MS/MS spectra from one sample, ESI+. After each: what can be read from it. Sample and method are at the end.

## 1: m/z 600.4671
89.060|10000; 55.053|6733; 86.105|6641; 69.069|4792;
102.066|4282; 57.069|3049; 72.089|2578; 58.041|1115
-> [M+NH4]+ of C30H62O10; a weak lead is Polidocanol, CCCCCCCCCCCCOCCOCCOCCOCCOCCOCCOCCOCCOCCO or something close to it. Likely class: Organooxygen compounds. Elutes at 275 s.
Chance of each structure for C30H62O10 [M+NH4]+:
  Polidocanol, CCCCCCCCCCCCOCCOCCOCCOCCOCCOCCOCCOCCOCCO: 0.64
  CCCCCCCCOCCOCCOCCOCCOCCOCCOCCOCCOCCOCCCC: 0.05
  CCCCCCCCCCCCC(O)COCCOCCOCCOCCOCCOCCOCCOCCO: 0.05
  CCCCCCCOCCOCCOCCOCCOCCOCCOCCOCCOCCOCC(C)CC: 0.04
  none of these: 0.22
Annotated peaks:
  55.053 C4H7+
  69.069 C5H9+
  89.060 C4H9O2+

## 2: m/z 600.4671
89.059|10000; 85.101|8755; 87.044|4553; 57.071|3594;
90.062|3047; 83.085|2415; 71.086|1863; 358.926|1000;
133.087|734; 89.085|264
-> [M+NH4]+ of C30H62O10; a weak lead is Polidocanol, CCCCCCCCCCCCOCCOCCOCCOCCOCCOCCOCCOCCOCCO or something close to it. This scan alone may not settle the call. Elutes at 276 s.
Chance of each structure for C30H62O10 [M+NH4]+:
  Polidocanol, CCCCCCCCCCCCOCCOCCOCCOCCOCCOCCOCCOCCOCCO: 0.58
  CCCCCCCCCCCCC(O)COCCOCCOCCOCCOCCOCCOCCOCCO: 0.04
  CCCCCCOCCOCCOCCOCCOCCOCCOCCOCCOCCOCCCCCC: 0.03
  CCCCCCCOCCOCCOCCOCCOCCOCCOCCOCCOCCOCCCCC: 0.03
  none of these: 0.32
Annotated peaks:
  71.086 C5H11+
  83.085 C6H11+
  85.101 C6H13+
  87.044 C4H7O2+
  89.059 C4H9O2+

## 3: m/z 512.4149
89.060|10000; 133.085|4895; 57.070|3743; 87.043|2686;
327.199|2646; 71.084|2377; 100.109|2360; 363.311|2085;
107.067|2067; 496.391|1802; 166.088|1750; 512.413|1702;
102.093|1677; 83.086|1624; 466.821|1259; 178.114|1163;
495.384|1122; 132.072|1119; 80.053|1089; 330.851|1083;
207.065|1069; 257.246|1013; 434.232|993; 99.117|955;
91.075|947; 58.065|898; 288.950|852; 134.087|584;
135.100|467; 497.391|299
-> Ion C26H58NO8+, likely [M+NH4]+ of C26H54O8; structure open. Elutes at 276 s.

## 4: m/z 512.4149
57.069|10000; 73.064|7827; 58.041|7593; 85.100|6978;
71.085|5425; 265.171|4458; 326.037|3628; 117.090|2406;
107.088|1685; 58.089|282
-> Tentative composition C26H58NO8+. Elutes at 276 s.
Chance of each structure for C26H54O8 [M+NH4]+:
  Dodecylheptaglycol, CCCCCCCCCCCCOCCOCCOCCOCCOCCOCCOCCO: 0.22
  CCCCCCCCCCOCCOCCOCCOCCOCCOCCOCCOCC: 0.04
  1,1,1,2-tetrakis(2-ethoxyethoxy)decane, CCCCCCCCC(OCCOCC)C(OCCOCC)(OCCOCC)OCCOCC: 0.03
  none of these: 0.71
Annotated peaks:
  71.085 C5H11+
  73.064 C4H9O+
  85.100 C6H13+
  117.090 C6H13O2+

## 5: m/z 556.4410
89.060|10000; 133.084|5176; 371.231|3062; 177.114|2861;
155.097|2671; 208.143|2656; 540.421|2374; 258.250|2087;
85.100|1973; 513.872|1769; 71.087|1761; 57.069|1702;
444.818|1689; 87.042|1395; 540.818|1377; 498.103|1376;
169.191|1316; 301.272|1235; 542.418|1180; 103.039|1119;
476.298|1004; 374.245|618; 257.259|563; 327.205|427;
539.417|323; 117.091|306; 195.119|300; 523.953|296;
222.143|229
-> Ion C28H62NO9+, likely [M+NH4]+ of C28H58O9; structure open. Elutes at 277 s.

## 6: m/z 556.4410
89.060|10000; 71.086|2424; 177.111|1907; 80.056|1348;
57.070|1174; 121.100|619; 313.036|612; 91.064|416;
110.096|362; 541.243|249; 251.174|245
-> [M+NH4]+ of C28H58O9; probably Octaethylene glycol monododecyl ether, CCCCCCCCCCCCOCCOCCOCCOCCOCCOCCOCCOCCO or a near isomer. Likely class: Organooxygen compounds. Elutes at 277 s.
Chance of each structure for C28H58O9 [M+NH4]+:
  Octaethylene glycol monododecyl ether, CCCCCCCCCCCCOCCOCCOCCOCCOCCOCCOCCOCCO: 0.70
  none of these: 0.30
Annotated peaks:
  57.070 C4H9+
  71.086 C5H11+
  89.060 C4H9O2+

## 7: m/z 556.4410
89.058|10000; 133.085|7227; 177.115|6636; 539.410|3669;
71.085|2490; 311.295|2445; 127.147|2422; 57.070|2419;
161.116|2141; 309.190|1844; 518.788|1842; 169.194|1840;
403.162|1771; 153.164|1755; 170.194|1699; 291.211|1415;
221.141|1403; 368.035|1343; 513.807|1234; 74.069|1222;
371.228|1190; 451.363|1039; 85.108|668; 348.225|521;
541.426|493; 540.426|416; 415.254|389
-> Composition C28H62NO9+; not identified further. Elutes at 277 s.

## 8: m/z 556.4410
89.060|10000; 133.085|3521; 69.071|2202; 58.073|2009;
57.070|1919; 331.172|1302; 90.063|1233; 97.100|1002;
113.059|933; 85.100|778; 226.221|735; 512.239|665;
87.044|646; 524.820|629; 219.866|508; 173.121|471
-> [M+NH4]+ of C28H58O9; probably Octaethylene glycol monododecyl ether, CCCCCCCCCCCCOCCOCCOCCOCCOCCOCCOCCOCCO or a near isomer. Elutes at 277 s.
Chance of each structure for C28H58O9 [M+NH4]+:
  Octaethylene glycol monododecyl ether, CCCCCCCCCCCCOCCOCCOCCOCCOCCOCCOCCOCCO: 0.74
  none of these: 0.26
Annotated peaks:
  57.070 C4H9+
  87.044 C4H7O2+
  89.060 C4H9O2+
  97.100 C7H13+
  113.059 C6H9O2+

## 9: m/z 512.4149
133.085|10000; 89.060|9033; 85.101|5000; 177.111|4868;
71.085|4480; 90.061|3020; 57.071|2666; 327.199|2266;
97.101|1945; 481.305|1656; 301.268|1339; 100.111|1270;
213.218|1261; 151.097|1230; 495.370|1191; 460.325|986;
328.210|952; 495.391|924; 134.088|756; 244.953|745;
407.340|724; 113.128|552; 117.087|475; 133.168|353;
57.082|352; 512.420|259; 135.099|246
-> Ion C26H58NO8+, likely [M+NH4]+ of C26H54O8; structure open. Likely class: Organooxygen compounds. This scan alone may not settle the call. Elutes at 277 s.
Chance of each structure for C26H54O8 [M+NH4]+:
  Dodecylheptaglycol, CCCCCCCCCCCCOCCOCCOCCOCCOCCOCCOCCO: 0.48
  none of these: 0.52
Annotated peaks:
  71.085 C5H11+
  85.101 C6H13+
  89.060 C4H9O2+
  97.101 C7H13+
  133.085 C6H13O3+
  151.097 C6H15O4+
  495.391 C26H55O8+ (NH3 lost)
  512.420 C26H58NO8+ precursor

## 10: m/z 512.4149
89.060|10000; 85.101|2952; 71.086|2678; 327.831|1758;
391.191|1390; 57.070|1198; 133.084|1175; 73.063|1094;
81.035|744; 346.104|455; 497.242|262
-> Ion C26H58NO8+, likely [M+NH4]+ of C26H54O8; structure open. Likely class: Organooxygen compounds. This scan alone may not settle the call. Elutes at 278 s.
Chance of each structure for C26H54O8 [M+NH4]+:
  Dodecylheptaglycol, CCCCCCCCCCCCOCCOCCOCCOCCOCCOCCOCCO: 0.48
  none of these: 0.52
Annotated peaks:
  57.070 C4H9+
  71.086 C5H11+
  85.101 C6H13+
  89.060 C4H9O2+

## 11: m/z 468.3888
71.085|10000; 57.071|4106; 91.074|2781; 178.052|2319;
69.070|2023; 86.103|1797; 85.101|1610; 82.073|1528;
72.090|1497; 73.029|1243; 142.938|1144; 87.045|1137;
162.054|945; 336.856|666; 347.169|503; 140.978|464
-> Tentative composition C24H54NO7+. This scan alone may not settle the call. Elutes at 278 s.
Chance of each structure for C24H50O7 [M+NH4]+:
  Hexaethylene glycol monododecyl ether, CCCCCCCCCCCCOCCOCCOCCOCCOCCOCCO: 0.29
  CCCCCCOCCOCCOCCOCCOCCOCCOCCCCCC: 0.03
  none of these: 0.68
Annotated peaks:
  57.071 C4H9+
  69.070 C5H9+
  71.085 C5H11+
  73.029 C3H5O2+
  85.101 C6H13+
  91.074 C4H11O2+

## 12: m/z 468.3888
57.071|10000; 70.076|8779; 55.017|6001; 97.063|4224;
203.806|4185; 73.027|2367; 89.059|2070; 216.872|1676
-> Tentative composition C24H54NO7+. This scan alone may not settle the call. Elutes at 278 s.

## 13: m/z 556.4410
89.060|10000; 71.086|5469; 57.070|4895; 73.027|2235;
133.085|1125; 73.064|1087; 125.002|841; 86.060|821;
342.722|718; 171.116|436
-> [M+NH4]+ of C28H58O9; probably Octaethylene glycol monododecyl ether, CCCCCCCCCCCCOCCOCCOCCOCCOCCOCCOCCOCCO or a near isomer. Likely class: Organooxygen compounds. Elutes at 279 s.
Chance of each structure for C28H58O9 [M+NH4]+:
  Octaethylene glycol monododecyl ether, CCCCCCCCCCCCOCCOCCOCCOCCOCCOCCOCCOCCO: 0.72
  none of these: 0.28
Annotated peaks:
  57.070 C4H9+
  71.086 C5H11+
  73.064 C4H9O+
  89.060 C4H9O2+
  171.116 C13H15+

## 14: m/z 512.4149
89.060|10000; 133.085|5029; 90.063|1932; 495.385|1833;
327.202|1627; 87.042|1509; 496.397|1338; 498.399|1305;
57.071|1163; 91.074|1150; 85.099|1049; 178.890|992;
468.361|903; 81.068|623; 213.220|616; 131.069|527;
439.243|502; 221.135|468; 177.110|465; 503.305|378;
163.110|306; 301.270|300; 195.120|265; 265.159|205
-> Ion C26H58NO8+, likely [M+NH4]+ of C26H54O8; structure open. Elutes at 279 s.

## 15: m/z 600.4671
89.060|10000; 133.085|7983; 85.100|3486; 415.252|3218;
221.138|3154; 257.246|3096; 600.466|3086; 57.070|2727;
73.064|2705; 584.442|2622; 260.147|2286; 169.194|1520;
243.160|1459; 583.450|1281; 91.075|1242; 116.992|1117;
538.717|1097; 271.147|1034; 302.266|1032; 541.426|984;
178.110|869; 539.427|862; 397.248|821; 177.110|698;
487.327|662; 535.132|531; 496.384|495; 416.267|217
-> [M+NH4]+ of C30H62O10; a weak lead is Polidocanol, CCCCCCCCCCCCOCCOCCOCCOCCOCCOCCOCCOCCOCCO or something close to it. Likely class: Organooxygen compounds. Elutes at 279 s.
Chance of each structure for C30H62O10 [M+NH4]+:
  Polidocanol, CCCCCCCCCCCCOCCOCCOCCOCCOCCOCCOCCOCCOCCO: 0.62
  CCCCCCOCCOCCOCCOCCOCCOCCOCCOCCOCCOCCCCCC: 0.09
  none of these: 0.29
Annotated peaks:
  57.070 C4H9+
  73.064 C4H9O+
  89.060 C4H9O2+
  91.075 C4H11O2+
  133.085 C6H13O3+
  169.194 C12H25+
  221.138 C10H21O5+
  243.160 C13H23O4+
  257.246 C16H33O2+
  415.252 C18H39O10+
  496.384 C25H54NO8+
  600.466 C30H66NO10+ precursor

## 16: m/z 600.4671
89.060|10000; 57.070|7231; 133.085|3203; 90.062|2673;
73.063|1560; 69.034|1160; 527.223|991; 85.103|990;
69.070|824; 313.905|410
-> [M+NH4]+ of C30H62O10; probably Polidocanol, CCCCCCCCCCCCOCCOCCOCCOCCOCCOCCOCCOCCOCCO or a near isomer. Likely class: Organooxygen compounds. Elutes at 279 s.
Chance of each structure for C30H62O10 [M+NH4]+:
  Polidocanol, CCCCCCCCCCCCOCCOCCOCCOCCOCCOCCOCCOCCOCCO: 0.85
  none of these: 0.15
Annotated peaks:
  57.070 C4H9+
  69.034 C4H5O+
  69.070 C5H9+
  89.060 C4H9O2+
  133.085 C6H13O3+

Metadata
Organism or sample type: Tunicata
Mass spectrometer: 6545 Q-TOF LC/MS
Preparation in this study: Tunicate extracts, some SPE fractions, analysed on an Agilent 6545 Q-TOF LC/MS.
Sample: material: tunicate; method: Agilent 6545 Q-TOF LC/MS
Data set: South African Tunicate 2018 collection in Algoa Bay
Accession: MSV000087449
